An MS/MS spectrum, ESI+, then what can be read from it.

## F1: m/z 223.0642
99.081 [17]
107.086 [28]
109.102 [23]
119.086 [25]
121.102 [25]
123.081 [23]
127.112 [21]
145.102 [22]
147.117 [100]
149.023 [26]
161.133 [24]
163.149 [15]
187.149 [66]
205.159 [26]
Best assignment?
Low-mass fragments fit 119.086 C9H11+, 107.086 C8H11+, 99.081 C6H11O+. Retention 16.9 min.

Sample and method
Source: Mus musculus
MS platform: Q-Exactive
Study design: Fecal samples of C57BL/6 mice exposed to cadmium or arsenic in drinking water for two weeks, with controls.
Time: 2 weeks exposure
Method: nanoLC Q-Exactive positive DDA
Material: feces
Medium: drinking water
Strain: C57BL/6
Dataset: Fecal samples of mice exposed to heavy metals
